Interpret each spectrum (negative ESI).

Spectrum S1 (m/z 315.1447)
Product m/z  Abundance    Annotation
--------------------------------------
59.0139      1000         C2H3O2-
87.0091      149          C3H3O3-
107.8597     107
128.0937     108
213.0732     105
301.3747     112
315.1436     222          C15H23O7- precursor
Best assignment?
Ion formula C15H23O7-; adduct and structure open. A better scan would help confirm this. Estimated probability 0.91. Elutes at 804 s. Energy setting: 30.

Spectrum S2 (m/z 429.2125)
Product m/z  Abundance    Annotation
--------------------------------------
54.7517      202
59.0137      1000         C2H3O2-
274.8903     173
Identity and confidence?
Ion formula C21H33O9-; adduct and structure open. A better scan would help confirm this. Estimated probability 0.97. The spectrum may be mixed. Elutes at 802 s. Energy setting: 30.

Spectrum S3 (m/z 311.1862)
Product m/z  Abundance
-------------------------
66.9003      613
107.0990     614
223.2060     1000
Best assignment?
Tentative composition C17H27O5-. The spectrum may be mixed. Elutes at 800 s. Energy setting: 30.

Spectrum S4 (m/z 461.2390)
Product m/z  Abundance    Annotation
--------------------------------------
57.0344      195          C3H5O-
59.0138      1000         C2H3O2-
71.1004      147
113.0613     279          C6H9O2-
136.9798     153
146.9471     136
273.3056     135
397.3588     167
457.0520     155
Best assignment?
Tentative composition C22H37O10-. A better scan would help confirm this. Estimated probability 0.88. Elutes at 803 s. Energy setting: 30.

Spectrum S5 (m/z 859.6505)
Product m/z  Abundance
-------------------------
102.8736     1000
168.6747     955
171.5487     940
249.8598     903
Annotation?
Tentative composition C48H91O12-. A better scan would help confirm this. Much of the strong signal is not assigned to this ion. Elutes at 803 s. Energy setting: 30.

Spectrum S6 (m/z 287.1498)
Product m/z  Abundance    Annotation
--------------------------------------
59.0138      1000         C2H3O2-
67.8929      47
69.0701      40
87.0086      45           C3H3O3-
126.1705     41
138.9186     38
203.9734     99
227.9738     94
287.1508     84           C14H23O6- precursor
Annotation?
Tentative composition C14H23O6-. Estimated probability 0.57. The spectrum may be mixed. Elutes at 802 s. Energy setting: 30.

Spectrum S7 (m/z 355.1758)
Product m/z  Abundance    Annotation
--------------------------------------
59.0139      1000         C2H3O2-
90.6233      589
Annotation?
Tentative composition C18H27O7-. A better scan would help confirm this. Estimated probability 0.85. The spectrum may be mixed. Elutes at 800 s. Energy setting: 30.

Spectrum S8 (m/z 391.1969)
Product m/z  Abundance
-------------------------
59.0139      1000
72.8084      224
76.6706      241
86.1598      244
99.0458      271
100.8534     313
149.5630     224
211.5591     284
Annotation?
Ion formula C18H31O9-; adduct and structure open. Much of the strong signal is not assigned to this ion. The spectrum may be mixed. Elutes at 799 s. Energy setting: 30.

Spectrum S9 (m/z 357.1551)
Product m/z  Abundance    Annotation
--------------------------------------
59.0139      1000         C2H3O2-
87.0084      384          C3H3O3-
143.0719     513          C7H11O3-
154.1524     263
337.9402     281
Annotation?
Tentative composition C17H25O8-. Estimated probability 0.85. The spectrum may be mixed. Elutes at 804 s. Energy setting: 30.

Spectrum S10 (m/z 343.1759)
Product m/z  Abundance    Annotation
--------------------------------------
55.5313      224
59.0139      1000         C2H3O2-
79.1864      201
122.3497     198
What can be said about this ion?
Ion formula C17H27O7-; adduct and structure open. A better scan would help confirm this. Estimated probability 0.93. The spectrum may be mixed. Elutes at 802 s. Energy setting: 30.

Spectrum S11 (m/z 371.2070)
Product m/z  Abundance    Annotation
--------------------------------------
59.0139      1000         C2H3O2-
75.1728      307
76.9766      266
87.0095      386          C3H3O3-
Best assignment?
Ion formula C19H31O7-; adduct and structure open. Estimated probability 0.93. The spectrum may be mixed. Elutes at 803 s. Energy setting: 30.

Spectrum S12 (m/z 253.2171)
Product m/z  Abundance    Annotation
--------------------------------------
209.1542     831          C13H21O2- (loss of C3H8)
214.9542     107
233.9282     112
253.2167     1000         C16H29O2- precursor
What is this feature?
Likely formula C16H30O2 ([M-H]-, ion C16H29O2-). Estimated probability 0.79. The spectrum may be mixed. Elutes at 801 s. Energy setting: 30.

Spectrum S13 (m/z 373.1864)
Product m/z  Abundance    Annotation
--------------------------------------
59.0137      1000         C2H3O2-
76.0112      158
76.2114      143
87.0087      191          C3H3O3-
105.3367     145
368.5990     172
What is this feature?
Ion formula C18H29O8-; adduct and structure open. A better scan would help confirm this. Estimated probability 0.96. Elutes at 803 s. Energy setting: 30.

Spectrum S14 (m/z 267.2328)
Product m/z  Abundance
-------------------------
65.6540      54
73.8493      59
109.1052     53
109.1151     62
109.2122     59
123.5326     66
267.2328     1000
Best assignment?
Tentative composition C17H31O2-. A better scan would help confirm this. Elutes at 803 s. Energy setting: 30.

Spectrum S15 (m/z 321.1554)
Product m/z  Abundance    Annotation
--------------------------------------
59.0139      1000         C2H3O2-
77.9331      298
112.9756     267
307.7352     276
What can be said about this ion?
Tentative composition C14H25O8-. Estimated probability 0.59. Elutes at 800 s. Energy setting: 30.

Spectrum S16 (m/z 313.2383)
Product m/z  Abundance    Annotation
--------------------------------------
59.0139      1000         C2H3O2-
91.0220      250
143.0711     203          C7H11O3- (loss of C11H22O)
313.2385     585          C18H33O4- precursor
What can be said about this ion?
Tentative composition C18H33O4-. Estimated probability 0.57. The spectrum may be mixed. Elutes at 804 s. Energy setting: 30.

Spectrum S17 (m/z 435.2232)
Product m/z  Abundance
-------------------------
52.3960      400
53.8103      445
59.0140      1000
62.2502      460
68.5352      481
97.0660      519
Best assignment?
Ion formula C20H35O10-; adduct and structure open. A better scan would help confirm this. Much of the strong signal is not assigned to this ion. Elutes at 800 s. Energy setting: 30.

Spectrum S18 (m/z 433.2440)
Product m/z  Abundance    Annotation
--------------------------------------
50.9688      147
59.0137      1000         C2H3O2-
87.0086      221          C3H3O3-
93.9174      185
97.0655      224          C6H9O-
208.1597     173
244.9771     203
Annotation?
Tentative composition C21H37O9-. Estimated probability 0.65. The spectrum may be mixed. Elutes at 802 s. Energy setting: 30.

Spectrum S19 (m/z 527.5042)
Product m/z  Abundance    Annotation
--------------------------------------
59.0138      1000         C2H3O2-
62.2565      72
83.4682      67
219.6173     64
265.1495     71
509.2408     76
What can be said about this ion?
Tentative composition C33H67O4-. A better scan would help confirm this. Estimated probability 0.83. Elutes at 799 s. Energy setting: 30.

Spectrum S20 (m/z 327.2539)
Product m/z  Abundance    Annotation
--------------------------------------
59.0140      422          C2H3O2-
59.9628      154
129.8956     191
283.1922     154          C16H27O4- (loss of C3H8)
327.2557     1000         C19H35O4- precursor
Best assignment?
Tentative composition C19H35O4-. Estimated probability 0.89. The spectrum may be mixed. Elutes at 804 s. Energy setting: 30.

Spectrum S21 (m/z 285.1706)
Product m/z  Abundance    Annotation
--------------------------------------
59.0139      1000         C2H3O2-
87.0088      438          C3H3O3- (loss of C12H22O2)
102.1071     250
113.0608     279          C6H9O2- (loss of C9H16O3)
267.1981     341
281.1972     272
285.1716     620          C15H25O5- precursor
Which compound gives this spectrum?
Tentative composition C15H25O5-. Estimated probability 0.62. The spectrum may be mixed. Elutes at 800 s. Energy setting: 30.

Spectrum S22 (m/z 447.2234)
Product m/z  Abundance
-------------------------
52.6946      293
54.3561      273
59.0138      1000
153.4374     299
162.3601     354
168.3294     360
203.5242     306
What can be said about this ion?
Tentative composition C21H35O10-. A better scan would help confirm this. Much of the strong signal is not assigned to this ion. Elutes at 800 s. Energy setting: 30.

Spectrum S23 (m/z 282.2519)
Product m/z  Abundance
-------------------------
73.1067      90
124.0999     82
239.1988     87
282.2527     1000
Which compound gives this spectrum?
Tentative composition C18H33O2-. What was isolated is the M+1 isotope of that ion. Elutes at 801 s. Energy setting: 30.

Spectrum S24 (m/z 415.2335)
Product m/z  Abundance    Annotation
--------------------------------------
50.3628      169
59.0138      1000         C2H3O2-
87.0084      208          C3H3O3-
124.7968     141
136.0030     134
351.5985     178
Which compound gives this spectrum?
Tentative composition C21H35O8-. Estimated probability 0.67. The spectrum may be mixed. Elutes at 800 s. Energy setting: 30.

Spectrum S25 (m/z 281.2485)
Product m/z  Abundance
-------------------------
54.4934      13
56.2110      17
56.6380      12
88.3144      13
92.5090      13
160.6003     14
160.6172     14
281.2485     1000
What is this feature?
Tentative composition C18H33O2-. A better scan would help confirm this. Elutes at 801 s. Energy setting: 30.

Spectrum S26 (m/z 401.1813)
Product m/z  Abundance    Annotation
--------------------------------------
59.0139      1000         C2H3O2-
67.7850      138
99.0456      155          C5H7O2-
116.1445     128
148.7210     123
Which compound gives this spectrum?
Tentative composition C19H29O9-. Estimated probability 0.66. The spectrum may be mixed. Elutes at 804 s. Energy setting: 30.

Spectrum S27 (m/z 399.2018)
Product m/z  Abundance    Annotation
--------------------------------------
59.0140      1000         C2H3O2-
72.1159      362
87.0087      621          C3H3O3-
137.1395     422
192.4331     367
What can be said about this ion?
Tentative composition C20H31O8-. Estimated probability 0.79. The spectrum may be mixed. Elutes at 801 s. Energy setting: 30.

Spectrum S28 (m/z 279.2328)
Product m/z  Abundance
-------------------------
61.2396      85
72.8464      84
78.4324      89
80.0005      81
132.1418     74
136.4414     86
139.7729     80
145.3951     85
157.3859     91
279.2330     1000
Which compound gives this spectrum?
Tentative composition C18H31O2-. A better scan would help confirm this. Elutes at 800 s. Energy setting: 30.

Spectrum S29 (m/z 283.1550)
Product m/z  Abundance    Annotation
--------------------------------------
81.0338      774          C5H5O-
83.0500      688          C5H7O-
99.0452      777          C5H7O2- (loss of C10H16O3)
201.0239     659
239.1649     746          C14H23O3- (loss of CO2)
239.2012     1000
Best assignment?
Tentative composition C15H23O5-. Estimated probability 0.90. The spectrum may be mixed. Elutes at 803 s. Energy setting: 30.

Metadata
Source: Caenorhabditis elegans
Instrument: Thermo Orbitrap ID-X Tribrid
Study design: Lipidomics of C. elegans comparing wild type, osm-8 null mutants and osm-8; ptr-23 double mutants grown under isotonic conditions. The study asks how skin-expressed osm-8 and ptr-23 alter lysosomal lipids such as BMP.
Run details: genotype: wild type; method: negative mode lipidomics, C18; time: day 1 adult; material: whole worms (day 1 adults); medium: NGM plates with OP50, 51 mM NaCl
Data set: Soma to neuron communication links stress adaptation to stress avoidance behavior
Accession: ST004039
